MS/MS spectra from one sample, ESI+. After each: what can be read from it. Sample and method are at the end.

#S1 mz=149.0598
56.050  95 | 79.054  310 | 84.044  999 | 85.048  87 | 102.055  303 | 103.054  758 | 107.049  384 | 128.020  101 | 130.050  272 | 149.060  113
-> Ion C9H9O2+, likely [M+H]+ of C9H8O2; structure open. Much of the strong signal is not assigned to this ion. Retention time: 0.5 min.

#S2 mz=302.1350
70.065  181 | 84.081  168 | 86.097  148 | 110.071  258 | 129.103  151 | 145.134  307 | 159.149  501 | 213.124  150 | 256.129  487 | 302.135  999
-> Best ion formula, uncertain: C12H20N3O6+. Estimated probability 0.83. Retention time: 0.3 min.
Peak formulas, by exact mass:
m/z 302.135 C12H20N3O6+ precursor
m/z 256.129 C11H18N3O4+ (loss of CH2O2)
m/z 213.124 C10H17N2O3+ (loss of C2H3NO3)
m/z 145.134 C7H17N2O+
m/z 129.103 C6H13N2O+
m/z 110.071 C5H8N3+
m/z 86.097 C5H12N+
m/z 84.081 C5H10N+
m/z 70.065 C4H8N+

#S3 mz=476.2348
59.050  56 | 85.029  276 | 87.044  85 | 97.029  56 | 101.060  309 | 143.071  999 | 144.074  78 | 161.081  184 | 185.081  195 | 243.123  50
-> Ion C18H38NO13+, likely [M+NH4]+ of C18H34O13; structure open. Estimated probability 0.81. Retention time: 0.4 min.
Peak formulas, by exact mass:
m/z 243.123 C12H19O5+
m/z 185.081 C9H13O4+
m/z 161.081 C7H13O4+
m/z 143.071 C7H11O3+
m/z 101.060 C5H9O2+
m/z 97.029 C5H5O2+
m/z 87.044 C4H7O2+
m/z 85.029 C4H5O2+
m/z 59.050 C3H7O+

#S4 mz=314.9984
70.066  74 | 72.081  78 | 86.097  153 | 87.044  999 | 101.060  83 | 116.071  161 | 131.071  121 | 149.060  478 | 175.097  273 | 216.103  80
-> By mass alone: 101.060 C5H9O2+, 87.044 C4H7O2+, 86.097 C5H12N+, 72.081 C4H10N+, 70.066 C4H8N+. Commonly read as 86.097 (leucine or isoleucine immonium), though other structures fit. No formula scored well. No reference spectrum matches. Retention time: 1.5 min.

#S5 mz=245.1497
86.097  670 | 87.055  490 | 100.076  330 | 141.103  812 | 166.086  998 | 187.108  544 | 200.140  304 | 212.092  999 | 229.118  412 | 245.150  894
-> Ion formula C11H21N2O4+; adduct and structure open. Likely class: Carboxylic acids and derivatives. Estimated probability 0.99. Retention time: 0.5 min.
Peak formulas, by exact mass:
m/z 245.150 C11H21N2O4+ precursor
m/z 229.118 C10H17N2O4+ (loss of CH4)
m/z 187.108 C8H15N2O3+ (loss of C3H6O)
m/z 166.086 C9H12NO2+ (loss of C2H9NO2)
m/z 141.103 C7H13N2O+
m/z 100.076 C5H10NO+
m/z 87.055 C3H7N2O+
m/z 86.097 C5H12N+

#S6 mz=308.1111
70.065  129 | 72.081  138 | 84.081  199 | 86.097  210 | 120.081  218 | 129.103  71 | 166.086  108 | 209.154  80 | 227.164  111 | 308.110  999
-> Ion C13H19NNaO6+, likely [M+Na]+ of C13H19NO6; structure open. Another ion of the same compound would help confirm this. Estimated probability 0.79. Retention time: 1.2 min.
Peak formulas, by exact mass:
m/z 308.110 C13H19NNaO6+ precursor
m/z 166.086 C9H12NO2+
m/z 120.081 C8H10N+
m/z 86.097 C5H12N+
m/z 84.081 C5H10N+
m/z 72.081 C4H10N+
m/z 70.065 C4H8N+

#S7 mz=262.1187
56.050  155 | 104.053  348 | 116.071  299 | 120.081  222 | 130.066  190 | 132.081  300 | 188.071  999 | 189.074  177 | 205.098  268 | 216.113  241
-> Tentatively Glycyl-tryptophan, NCC(=O)NC(Cc1c[nH]c2ccccc12)C(=O)O or a related isomer (C13H15N3O3, [M+H]+). Estimated probability 0.69. Retention time: 1.9 min.
Peak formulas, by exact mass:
m/z 216.113 C12H14N3O+ (loss of CH2O2)
m/z 205.098 C11H13N2O2+ (loss of C2H3NO)
m/z 188.071 C11H10NO2+ (loss of C2H6N2O)
m/z 132.081 C9H10N+
m/z 130.066 C9H8N+
m/z 120.081 C8H10N+
m/z 116.071 C5H10NO2+
m/z 56.050 C3H6N+
Possible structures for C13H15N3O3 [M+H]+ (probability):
0.69 Glycyl-tryptophan, NCC(=O)NC(Cc1c[nH]c2ccccc12)C(=O)O
0.31 not listed

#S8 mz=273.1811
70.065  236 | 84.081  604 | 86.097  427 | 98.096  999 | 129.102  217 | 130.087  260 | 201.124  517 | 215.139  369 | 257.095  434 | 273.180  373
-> Ion C13H25N2O4+, likely [M+H]+ of C13H24N2O4; structure open. Estimated probability 0.83. Retention time: 0.5 min.
Peak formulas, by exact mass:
m/z 273.180 C13H25N2O4+ precursor
m/z 215.139 C10H19N2O3+ (loss of C3H6O)
m/z 201.124 C9H17N2O3+ (loss of C4H8O)
m/z 130.087 C6H12NO2+
m/z 129.102 C6H13N2O+
m/z 98.096 C6H12N+
m/z 86.097 C5H12N+
m/z 84.081 C5H10N+
m/z 70.065 C4H8N+

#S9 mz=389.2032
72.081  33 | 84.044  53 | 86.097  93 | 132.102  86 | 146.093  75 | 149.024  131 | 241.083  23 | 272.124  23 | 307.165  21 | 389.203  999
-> Ion C16H29N4O7+, likely [M+H]+ of C16H28N4O7; structure open. This scan alone may not settle the call. Estimated probability 0.88. Retention time: 1.2 min.
Peak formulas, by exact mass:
m/z 389.203 C16H29N4O7+ precursor
m/z 272.124 C11H18N3O5+
m/z 241.083 C10H13N2O5+
m/z 149.024 C8H5O3+
m/z 146.093 C5H12N3O2+
m/z 132.102 C6H14NO2+
m/z 86.097 C5H12N+
m/z 84.044 C4H6NO+
m/z 72.081 C4H10N+

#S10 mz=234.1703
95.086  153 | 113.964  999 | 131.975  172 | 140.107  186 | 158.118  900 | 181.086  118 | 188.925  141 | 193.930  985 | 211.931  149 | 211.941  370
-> Best ion formula, uncertain: C11H24NO4+. This scan alone may not settle the call. Much of the strong signal is not assigned to this ion. Retention time: 1.6 min.

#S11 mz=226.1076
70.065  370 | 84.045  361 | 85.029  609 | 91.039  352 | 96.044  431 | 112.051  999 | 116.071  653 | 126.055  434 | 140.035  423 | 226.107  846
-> By mass alone: 140.035 C6H6NO3+, 126.055 C6H8NO2+, 116.071 C5H10NO2+, 96.044 C5H6NO+, 91.039 C3H7O3+, 85.029 C4H5O2+, 84.045 C4H6NO+, 70.065 C4H8N+. Commonly read as 84.045 (glutamate or glutamine fragment), 70.065 (proline immonium), though other structures fit. No formula scored well. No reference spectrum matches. Retention time: 0.3 min.

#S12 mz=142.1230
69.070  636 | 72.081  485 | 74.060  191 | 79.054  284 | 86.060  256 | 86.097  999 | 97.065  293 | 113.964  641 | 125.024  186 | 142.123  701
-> Ion C8H16NO+, likely [M+H]+ of C8H15NO; structure open. Estimated probability 0.75. Retention time: 0.4 min.
Peak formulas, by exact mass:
m/z 142.123 C8H16NO+ precursor
m/z 97.065 C6H9O+ (loss of C2H7N)
m/z 86.097 C5H12N+ (loss of C3H4O)
m/z 86.060 C4H8NO+ (loss of C4H8)
m/z 79.054 C6H7+ (loss of C2H9NO)
m/z 74.060 C3H8NO+ (loss of C5H8)
m/z 72.081 C4H10N+ (loss of C4H6O)
m/z 69.070 C5H9+ (loss of C3H7NO)

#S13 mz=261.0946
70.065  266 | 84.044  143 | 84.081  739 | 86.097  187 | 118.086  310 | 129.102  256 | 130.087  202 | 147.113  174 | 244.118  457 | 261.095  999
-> By mass alone: 130.087 C6H12NO2+, 129.102 C6H13N2O+, 118.086 C5H12NO2+, 86.097 C5H12N+, 84.081 C5H10N+, 84.044 C4H6NO+, 70.065 C4H8N+. Commonly read as 86.097 (leucine or isoleucine immonium), 84.081 (lysine or pipecolate immonium), 84.044 (glutamate or glutamine fragment), though other structures fit. No formula scored well. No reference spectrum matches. Retention time: 0.3 min.

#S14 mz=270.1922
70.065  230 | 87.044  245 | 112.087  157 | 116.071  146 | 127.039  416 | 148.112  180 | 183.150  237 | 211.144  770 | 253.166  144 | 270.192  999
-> Ion C12H24N5O2+, likely [M+H]+ of C12H23N5O2; structure open. This scan alone may not settle the call. Estimated probability 0.75. Retention time: 0.7 min.
Peak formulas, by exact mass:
m/z 270.192 C12H24N5O2+ precursor
m/z 253.166 C12H21N4O2+ (loss of NH3)
m/z 211.144 C11H19N2O2+ (loss of CH5N3)
m/z 183.150 C10H19N2O+ (loss of C2H5N3O)
m/z 148.112 C10H14N+
m/z 116.071 C5H10NO2+
m/z 112.087 C5H10N3+
m/z 87.044 C4H7O2+
m/z 70.065 C4H8N+
Possible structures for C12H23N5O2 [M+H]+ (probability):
0.24 cyclo(L-Leu-Arg), CC(C)CC1NC(=O)C(CCCNC(=N)N)NC1=O
0.03 CCC(C)C1NC(=O)C(CCCNC(=N)N)NC1=O (in silico)
0.73 not listed

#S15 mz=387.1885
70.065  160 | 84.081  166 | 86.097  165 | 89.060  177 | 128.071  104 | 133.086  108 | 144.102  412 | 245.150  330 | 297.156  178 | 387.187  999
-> Best ion formula, uncertain: C16H27N4O7+. This scan alone may not settle the call. Estimated probability 0.76. Retention time: 2.0 min.
Peak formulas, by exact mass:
m/z 387.187 C16H27N4O7+ precursor
m/z 297.156 C13H21N4O4+ (loss of C3H6O3)
m/z 245.150 C11H21N2O4+
m/z 144.102 C7H14NO2+
m/z 133.086 C6H13O3+
m/z 128.071 C6H10NO2+
m/z 89.060 C4H9O2+
m/z 86.097 C5H12N+
m/z 84.081 C5H10N+
m/z 70.065 C4H8N+

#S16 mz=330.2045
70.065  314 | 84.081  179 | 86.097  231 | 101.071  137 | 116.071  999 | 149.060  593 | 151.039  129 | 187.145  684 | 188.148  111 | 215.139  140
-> By mass alone: 116.071 C5H10NO2+, 101.071 C4H9N2O+, 86.097 C5H12N+, 84.081 C5H10N+, 70.065 C4H8N+. Commonly read as 86.097 (leucine or isoleucine immonium), 84.081 (lysine or pipecolate immonium), 70.065 (proline immonium), though other structures fit. No formula scored well. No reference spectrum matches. Retention time: 1.7 min.

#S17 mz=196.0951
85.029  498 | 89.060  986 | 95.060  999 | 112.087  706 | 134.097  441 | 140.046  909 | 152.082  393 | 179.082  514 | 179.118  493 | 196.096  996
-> By mass alone: 152.082 C7H10N3O+, 140.046 C5H6N3O2+, 89.060 C4H9O2+, 85.029 C4H5O2+. Commonly read as 89.060 (polyethylene glycol unit), though other structures fit. No formula scored well. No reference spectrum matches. Retention time: 1.0 min.

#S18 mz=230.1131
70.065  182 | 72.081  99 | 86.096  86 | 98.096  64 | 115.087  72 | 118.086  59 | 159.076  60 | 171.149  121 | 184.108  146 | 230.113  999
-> Ion C9H16N3O4+, likely [M+H]+ of C9H15N3O4; structure open. Estimated probability 0.72. Retention time: 0.4 min.
Peak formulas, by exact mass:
m/z 230.113 C9H16N3O4+ precursor
m/z 184.108 C8H14N3O2+ (loss of CH2O2)
m/z 159.076 C6H11N2O3+ (loss of C3H5NO)
m/z 118.086 C5H12NO2+
m/z 115.087 C5H11N2O+
m/z 98.096 C6H12N+
m/z 86.096 C5H12N+
m/z 72.081 C4H10N+
m/z 70.065 C4H8N+

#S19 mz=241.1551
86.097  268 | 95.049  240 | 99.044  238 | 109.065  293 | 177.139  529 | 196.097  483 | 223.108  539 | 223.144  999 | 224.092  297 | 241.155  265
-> Ion C12H21N2O3+, likely [M+H]+ of C12H20N2O3; structure open. Estimated probability 0.82. Retention time: 2.0 min.
Peak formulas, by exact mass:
m/z 241.155 C12H21N2O3+ precursor
m/z 223.144 C12H19N2O2+ (loss of H2O)
m/z 196.097 C10H14NO3+ (loss of C2H7N)
m/z 177.139 C11H17N2+ (loss of CH2O2 + H2O)
m/z 109.065 C7H9O+
m/z 99.044 C5H7O2+
m/z 95.049 C6H7O+
m/z 86.097 C5H12N+

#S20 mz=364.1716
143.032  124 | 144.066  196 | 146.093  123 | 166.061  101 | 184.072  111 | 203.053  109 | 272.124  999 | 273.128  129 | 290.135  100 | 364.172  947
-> By mass alone: 146.093 C5H12N3O2+, 144.066 C6H10NO3+. Formula candidates: C14H26N3O8+ (84% of fragment height). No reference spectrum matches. Retention time: 0.3 min.

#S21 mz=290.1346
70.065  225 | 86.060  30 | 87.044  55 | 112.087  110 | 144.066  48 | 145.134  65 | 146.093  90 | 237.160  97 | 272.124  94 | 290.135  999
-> Best ion formula, uncertain: C11H20N3O6+. Estimated probability 0.77. Retention time: 0.3 min.
Peak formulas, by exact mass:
m/z 290.135 C11H20N3O6+ precursor
m/z 272.124 C11H18N3O5+ (loss of H2O)
m/z 146.093 C5H12N3O2+
m/z 145.134 C7H17N2O+
m/z 144.066 C6H10NO3+
m/z 112.087 C5H10N3+
m/z 87.044 C4H7O2+
m/z 86.060 C4H8NO+
m/z 70.065 C4H8N+

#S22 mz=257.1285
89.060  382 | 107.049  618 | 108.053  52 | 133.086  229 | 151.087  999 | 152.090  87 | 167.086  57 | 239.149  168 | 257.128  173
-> Best ion formula, uncertain: C15H17N2O2+. Another ion of the same compound would help confirm this. Estimated probability 0.58. Retention time: 1.1 min.
Peak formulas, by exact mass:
m/z 257.128 C15H17N2O2+ precursor
m/z 167.086 C13H11+ (loss of C2H6N2O2)
m/z 151.087 C8H11N2O+
m/z 107.049 C7H7O+

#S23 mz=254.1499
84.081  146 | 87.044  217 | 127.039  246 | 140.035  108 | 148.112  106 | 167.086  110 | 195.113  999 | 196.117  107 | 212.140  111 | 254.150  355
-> Ion formula C12H20N3O3+; adduct and structure open. Likely class: Carboxylic acids and derivatives. This scan alone may not settle the call. Estimated probability 0.97. Retention time: 0.7 min.
Peak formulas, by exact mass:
m/z 254.150 C12H20N3O3+ precursor
m/z 212.140 C10H18N3O2+ (loss of C2H2O)
m/z 195.113 C10H15N2O2+ (loss of C2H5NO)
m/z 148.112 C10H14N+
m/z 140.035 C6H6NO3+
m/z 127.039 C6H7O3+
m/z 87.044 C4H7O2+
m/z 84.081 C5H10N+

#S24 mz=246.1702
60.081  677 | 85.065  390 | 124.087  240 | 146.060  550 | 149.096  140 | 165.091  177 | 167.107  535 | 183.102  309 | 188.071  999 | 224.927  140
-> Ion formula C12H24NO4+; adduct and structure open. This scan alone may not settle the call. Estimated probability 0.96. Retention time: 1.5 min.
Peak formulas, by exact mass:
m/z 183.102 C10H15O3+ (loss of C2H9NO)
m/z 167.107 C10H15O2+ (loss of C2H9NO2)
m/z 165.091 C10H13O2+ (loss of C2H11NO2)
m/z 149.096 C10H13O+ (loss of C2H11NO3)
m/z 85.065 C5H9O+

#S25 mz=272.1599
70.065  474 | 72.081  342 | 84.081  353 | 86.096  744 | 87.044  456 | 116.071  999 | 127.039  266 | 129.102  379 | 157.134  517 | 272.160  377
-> Ion C12H22N3O4+, likely [M+H]+ of C12H21N3O4; structure open. Estimated probability 0.88. Retention time: 0.6 min.
Peak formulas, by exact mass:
m/z 272.160 C12H22N3O4+ precursor
m/z 157.134 C8H17N2O+
m/z 129.102 C6H13N2O+
m/z 127.039 C6H7O3+
m/z 116.071 C5H10NO2+
m/z 87.044 C4H7O2+
m/z 86.096 C5H12N+
m/z 84.081 C5H10N+
m/z 72.081 C4H10N+
m/z 70.065 C4H8N+
Possible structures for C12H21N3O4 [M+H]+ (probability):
0.27 Gly-Val-Pro, CC(C)C(NC(=O)CN)C(=O)N1CCCC1C(=O)O
0.73 not listed

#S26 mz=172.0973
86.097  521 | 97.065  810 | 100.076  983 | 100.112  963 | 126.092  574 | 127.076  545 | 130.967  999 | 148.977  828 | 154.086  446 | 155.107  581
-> Ion formula C8H14NO3+; adduct and structure open. Estimated probability 0.95. Retention time: 0.9 min.
Peak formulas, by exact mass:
m/z 154.086 C8H12NO2+ (loss of H2O)
m/z 127.076 C7H11O2+ (loss of CH3NO)
m/z 126.092 C7H12NO+ (loss of CH2O2)
m/z 100.112 C6H14N+ (loss of C2O3)
m/z 100.076 C5H10NO+ (loss of C3H4O2)
m/z 97.065 C6H9O+ (loss of C2H5NO2)
m/z 86.097 C5H12N+ (loss of C3H2O3)

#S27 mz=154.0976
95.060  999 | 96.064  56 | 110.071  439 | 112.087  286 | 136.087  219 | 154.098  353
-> Likely N-Acetylhistamine, CC(=O)NCCc1c[nH]cn1 (C7H11N3O, [M+H]+). Estimated probability 0.85. Retention time: 0.3 min.
Peak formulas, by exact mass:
m/z 154.098 C7H12N3O+ precursor
m/z 136.087 C7H10N3+ (loss of H2O)
m/z 112.087 C5H10N3+ (loss of C2H2O)
m/z 110.071 C5H8N3+ (loss of C2H4O)
m/z 95.060 C5H7N2+ (piece *CCc1c[nH]cn1)
Possible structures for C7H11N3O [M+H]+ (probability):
0.85 N-Acetylhistamine, CC(=O)NCCc1c[nH]cn1
0.15 not listed

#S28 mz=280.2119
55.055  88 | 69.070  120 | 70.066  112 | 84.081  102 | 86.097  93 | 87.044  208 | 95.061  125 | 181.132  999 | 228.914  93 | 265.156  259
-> By mass alone: 95.061 C5H7N2+, 86.097 C5H12N+, 70.066 C4H8N+, 69.070 C5H9+, 55.055 C4H7+. No formula scored well. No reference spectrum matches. Retention time: 1.8 min.

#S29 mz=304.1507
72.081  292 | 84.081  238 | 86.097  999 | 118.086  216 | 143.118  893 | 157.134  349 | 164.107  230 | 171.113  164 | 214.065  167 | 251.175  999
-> Ion C12H22N3O6+, likely [M+H]+ of C12H21N3O6; structure open. This scan alone may not settle the call. Estimated probability 0.92. Retention time: 0.5 min.
Peak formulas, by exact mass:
m/z 171.113 C8H15N2O2+
m/z 164.107 C10H14NO+
m/z 157.134 C8H17N2O+
m/z 143.118 C7H15N2O+
m/z 118.086 C5H12NO2+
m/z 86.097 C5H12N+
m/z 84.081 C5H10N+
m/z 72.081 C4H10N+

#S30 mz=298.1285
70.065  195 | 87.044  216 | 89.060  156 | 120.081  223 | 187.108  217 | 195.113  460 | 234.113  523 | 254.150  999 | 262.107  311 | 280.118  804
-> Ion C14H20NO6+, likely [M+H]+ of C14H19NO6; structure open. Estimated probability 0.86. Retention time: 0.7 min.
Peak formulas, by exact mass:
m/z 280.118 C14H18NO5+ (loss of H2O)
m/z 262.107 C14H16NO4+ (loss of 2 H2O)
m/z 234.113 C13H16NO3+ (loss of CH2O2 + H2O)
m/z 120.081 C8H10N+
m/z 89.060 C4H9O2+
m/z 87.044 C4H7O2+
m/z 70.065 C4H8N+

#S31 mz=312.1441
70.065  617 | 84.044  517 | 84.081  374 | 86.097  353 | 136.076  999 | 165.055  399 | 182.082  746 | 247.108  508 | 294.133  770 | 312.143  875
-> Ion C15H22NO6+, likely [M+H]+ of C15H21NO6; structure open. Estimated probability 0.80. Retention time: 0.5 min.
Peak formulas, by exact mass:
m/z 312.143 C15H22NO6+ precursor
m/z 294.133 C15H20NO5+ (loss of H2O)
m/z 182.082 C9H12NO3+
m/z 165.055 C9H9O3+
m/z 136.076 C8H10NO+
m/z 86.097 C5H12N+
m/z 84.081 C5H10N+
m/z 84.044 C4H6NO+
m/z 70.065 C4H8N+

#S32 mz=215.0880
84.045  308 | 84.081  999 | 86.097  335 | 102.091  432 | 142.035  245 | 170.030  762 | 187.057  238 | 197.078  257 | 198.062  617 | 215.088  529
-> Losses from the precursor: NH3 to 198.062, H2O to 197.078, C2H4 to 187.057, C2H7N to 170.030. No formula scored well. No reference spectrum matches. Retention time: 0.2 min.

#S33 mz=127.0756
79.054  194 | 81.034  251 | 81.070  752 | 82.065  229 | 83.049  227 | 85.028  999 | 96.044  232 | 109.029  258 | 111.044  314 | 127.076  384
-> Ion C7H11O2+, likely [M+H]+ of C7H10O2; structure open. Estimated probability 0.74. Retention time: 0.6 min.
Peak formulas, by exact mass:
m/z 127.076 C7H11O2+ precursor
m/z 111.044 C6H7O2+ (loss of CH4)
m/z 85.028 C4H5O2+ (loss of C3H6)
m/z 83.049 C5H7O+ (loss of C2H4O)
m/z 81.070 C6H9+ (loss of CH2O2)
m/z 81.034 C5H5O+ (loss of C2H6O)
m/z 79.054 C6H7+ (loss of CH4O2)

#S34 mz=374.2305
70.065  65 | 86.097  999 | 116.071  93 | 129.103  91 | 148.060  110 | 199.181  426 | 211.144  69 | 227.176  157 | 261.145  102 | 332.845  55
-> Tentatively Ile-Ile-Glu, CCC(C)C(N)C(=O)NC(C(=O)NC(CCC(=O)O)C(=O)O)C(C)CC or a related isomer (C17H31N3O6, [M+H]+). Estimated probability 0.51. Retention time: 1.6 min.
Peak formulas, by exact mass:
m/z 261.145 C11H21N2O5+
m/z 227.176 C12H23N2O2+
m/z 211.144 C11H19N2O2+
m/z 199.181 C11H23N2O+
m/z 148.060 C5H10NO4+
m/z 129.103 C6H13N2O+
m/z 116.071 C5H10NO2+
m/z 86.097 C5H12N+
m/z 70.065 C4H8N+
Possible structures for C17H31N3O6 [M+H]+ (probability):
0.16 Ile-Ile-Glu, CCC(C)C(N)C(=O)NC(C(=O)NC(CCC(=O)O)C(=O)O)C(C)CC
0.10 Leu-Leu-Glu, CC(C)CC(N)C(=O)NC(CC(C)C)C(=O)NC(CCC(=O)O)C(=O)O
0.07 Ile-Leu-Glu, CCC(C)C(N)C(=O)NC(CC(C)C)C(=O)NC(CCC(=O)O)C(=O)O
0.05 Leu-Ile-Glu, CCC(C)C(NC(=O)C(N)CC(C)C)C(=O)NC(CCC(=O)O)C(=O)O
0.62 not listed

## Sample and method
Sample origin: Homo sapiens
Acquired on: Q Exactive
Study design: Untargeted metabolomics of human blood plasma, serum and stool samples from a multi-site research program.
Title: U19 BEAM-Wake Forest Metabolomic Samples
